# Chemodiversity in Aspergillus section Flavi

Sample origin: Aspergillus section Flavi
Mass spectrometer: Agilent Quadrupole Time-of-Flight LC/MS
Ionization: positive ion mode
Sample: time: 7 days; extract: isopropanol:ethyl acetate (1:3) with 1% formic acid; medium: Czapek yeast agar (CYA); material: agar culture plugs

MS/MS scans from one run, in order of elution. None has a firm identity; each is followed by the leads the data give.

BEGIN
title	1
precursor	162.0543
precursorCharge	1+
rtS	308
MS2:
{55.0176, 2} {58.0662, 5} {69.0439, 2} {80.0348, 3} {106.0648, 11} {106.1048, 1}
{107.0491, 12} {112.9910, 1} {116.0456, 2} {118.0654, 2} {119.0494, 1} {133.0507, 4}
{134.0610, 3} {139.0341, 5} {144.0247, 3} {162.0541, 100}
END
C9H8NO2+; most likely C9H7NO2 as [M+H]+. No structure assigned.

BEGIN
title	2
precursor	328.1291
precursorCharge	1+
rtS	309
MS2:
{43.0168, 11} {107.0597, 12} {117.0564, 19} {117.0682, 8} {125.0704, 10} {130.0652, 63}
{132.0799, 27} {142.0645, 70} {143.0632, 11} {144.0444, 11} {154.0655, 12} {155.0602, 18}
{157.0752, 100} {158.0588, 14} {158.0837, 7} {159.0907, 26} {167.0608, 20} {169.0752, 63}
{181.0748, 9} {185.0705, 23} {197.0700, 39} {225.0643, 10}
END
Best ion formula, uncertain: C17H18N3O4+.
Fragment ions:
m/z 225.0643 C13H9N2O2+
m/z 197.0700 C12H9N2O+
m/z 185.0705 C11H9N2O+
m/z 181.0748 C12H9N2+
m/z 169.0752 C11H9N2+
m/z 167.0608 C11H7N2+
m/z 159.0907 C10H11N2+
m/z 158.0588 C10H8NO+
m/z 157.0752 C10H9N2+
m/z 155.0602 C10H7N2+
m/z 154.0655 C11H8N+
m/z 144.0444 C9H6NO+
m/z 142.0645 C10H8N+
m/z 132.0799 C9H10N+
m/z 130.0652 C9H8N+
m/z 125.0704 C6H9N2O+
m/z 117.0564 C8H7N+•
m/z 107.0597 C6H7N2+

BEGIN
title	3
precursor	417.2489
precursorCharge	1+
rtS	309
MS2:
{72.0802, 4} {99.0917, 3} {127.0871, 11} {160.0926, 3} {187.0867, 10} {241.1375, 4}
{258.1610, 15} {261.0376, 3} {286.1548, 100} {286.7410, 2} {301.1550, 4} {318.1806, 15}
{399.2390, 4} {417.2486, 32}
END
C22H33N4O4+; most likely C22H32N4O4 as [M+H]+. No structure assigned.
Possible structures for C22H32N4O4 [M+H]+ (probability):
CC(C)CC(NC(=O)C(NC(=O)C(N)Cc1c[nH]c2ccccc12)C(C)C)C(=O)O, p=0.19
CCC(C)C(NC(=O)C(Cc1c[nH]c2ccccc12)NC(=O)C(N)C(C)C)C(=O)O, p=0.12
CC(C)CC(NC(=O)C(Cc1c[nH]c2ccccc12)NC(=O)C(N)C(C)C)C(=O)O, p=0.09
not listed, p=0.60
Fragment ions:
m/z 417.2486 C22H33N4O4+ precursor
m/z 399.2390 C22H31N4O3+
m/z 318.1806 C17H24N3O3+
m/z 286.1548 C16H20N3O2+
m/z 258.1610 C17H22O2+•
m/z 187.0867 C11H11N2O+
m/z 127.0871 C6H11N2O+
m/z 72.0802 C4H10N+

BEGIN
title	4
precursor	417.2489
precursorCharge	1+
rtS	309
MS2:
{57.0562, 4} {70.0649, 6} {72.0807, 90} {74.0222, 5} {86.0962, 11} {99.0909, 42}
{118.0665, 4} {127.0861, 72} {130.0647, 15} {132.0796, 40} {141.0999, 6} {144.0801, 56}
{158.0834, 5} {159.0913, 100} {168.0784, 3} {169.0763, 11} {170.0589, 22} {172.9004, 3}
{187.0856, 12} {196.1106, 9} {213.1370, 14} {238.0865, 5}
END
C22H33N4O4+; most likely C22H32N4O4 as [M+H]+. No structure assigned.
Possible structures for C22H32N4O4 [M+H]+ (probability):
CC(C)CC(NC(=O)C(Cc1c[nH]c2ccccc12)NC(=O)C(N)C(C)C)C(=O)O, p=0.08
CCC(C)C(NC(=O)C(Cc1c[nH]c2ccccc12)NC(=O)C(N)C(C)C)C(=O)O, p=0.05
not listed, p=0.87
Fragment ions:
m/z 213.1370 C14H17N2+
m/z 196.1106 C14H14N+
m/z 187.0856 C11H11N2O+
m/z 170.0589 C11H8NO+
m/z 169.0763 C11H9N2+
m/z 159.0913 C10H11N2+
m/z 144.0801 C10H10N+
m/z 132.0796 C9H10N+
m/z 130.0647 C9H8N+
m/z 127.0861 C6H11N2O+
m/z 99.0909 C5H11N2+
m/z 86.0962 C5H12N+
m/z 72.0807 C4H10N+
m/z 70.0649 C4H8N+

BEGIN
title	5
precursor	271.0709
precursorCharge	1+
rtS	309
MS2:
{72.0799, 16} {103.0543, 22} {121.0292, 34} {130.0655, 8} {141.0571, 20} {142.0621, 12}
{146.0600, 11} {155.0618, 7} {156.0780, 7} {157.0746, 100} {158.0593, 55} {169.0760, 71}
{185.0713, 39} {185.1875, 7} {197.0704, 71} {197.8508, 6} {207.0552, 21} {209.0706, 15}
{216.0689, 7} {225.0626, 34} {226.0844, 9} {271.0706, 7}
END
C14H11N2O4+; most likely C14H10N2O4 as [M+H]+. No structure assigned.
Possible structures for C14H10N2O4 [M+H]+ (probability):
Chandrananimycin B, O=C(CO)Nc1cc2nc3ccccc3oc-2cc1=O, p=0.22
5,10-diamino-2,3-dihydroxyanthracene-1,4-dione, Nc1cccc2cc3c(c(N)c12)C(=O)C(O)=C(O)C3=O, p=0.04
2-[2-(furan-3-yl)-4-oxoquinazolin-3-yl]acetic acid, O=C(O)Cn1c(-c2ccoc2)nc2ccccc2c1=O, p=0.04
not listed, p=0.70
Fragment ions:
m/z 271.0706 C14H11N2O4+ precursor
m/z 209.0706 C13H9N2O+
m/z 207.0552 C13H7N2O+
m/z 197.0704 C12H9N2O+
m/z 185.0713 C11H9N2O+
m/z 169.0760 C11H9N2+
m/z 158.0593 C10H8NO+
m/z 146.0600 C9H8NO+
m/z 141.0571 C10H7N+•
m/z 130.0655 C9H8N+
m/z 103.0543 C8H7+

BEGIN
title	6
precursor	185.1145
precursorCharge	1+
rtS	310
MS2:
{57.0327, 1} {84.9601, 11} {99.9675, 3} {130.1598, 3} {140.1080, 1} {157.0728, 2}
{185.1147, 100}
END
Reads as inorganic or metal-containing ion. This scan alone may not settle the call.

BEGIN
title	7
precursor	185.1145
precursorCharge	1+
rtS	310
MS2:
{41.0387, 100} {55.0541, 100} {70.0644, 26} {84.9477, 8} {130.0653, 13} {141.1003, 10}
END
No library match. Formula: undetermined.

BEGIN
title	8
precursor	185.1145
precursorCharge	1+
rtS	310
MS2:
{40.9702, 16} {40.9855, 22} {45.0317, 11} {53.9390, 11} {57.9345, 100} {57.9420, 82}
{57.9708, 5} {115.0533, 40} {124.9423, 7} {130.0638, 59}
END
Reads as inorganic or metal-containing ion. This scan alone may not settle the call.
